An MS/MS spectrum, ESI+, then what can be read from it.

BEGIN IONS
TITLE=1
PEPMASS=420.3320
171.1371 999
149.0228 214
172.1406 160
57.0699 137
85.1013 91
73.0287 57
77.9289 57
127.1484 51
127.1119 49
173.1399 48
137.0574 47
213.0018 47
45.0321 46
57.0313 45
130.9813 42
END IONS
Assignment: [M+NH4]+ of C22H42O6; a weak lead is Span 40, CCCCCCCCCCCCCCCC(=O)OCC(O)C1OCC(O)C1O or something close to it. A better scan would help confirm this. (p = 0.54). Retention 24.6 min.
Possible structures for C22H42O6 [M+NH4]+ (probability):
  54% Span 40, CCCCCCCCCCCCCCCC(=O)OCC(O)C1OCC(O)C1O
  6% Triethylene glycol bis(2-ethylhexanoate), CCCCC(CC)C(=O)OCCOCCOCCOC(=O)C(CC)CCCC
  40% other
Peaks:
  57.0699 C4H9+
  73.0287 C3H5O2+
  85.1013 C6H13+
  127.1119 C8H15O+
  127.1484 C9H19+
  171.1371 C10H19O2+

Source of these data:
Sample origin: Nepenthes x ventrata
Acquired on: Bruker Daltonics maXis series
Material: leaf blade
Method: concentrated injection, positive mode
Time: 72 h
Extract: polar (methanol buffer)
Treatment: fed Drosophila melanogaster
Title: MetaboLights MTBLS1783 - GNPS Metabolomics Analysis Reveals Tissue-Specific Metabolite Compositions in Leaf Blade and Traps of Carnivorous Nepenthes Plants.
Repository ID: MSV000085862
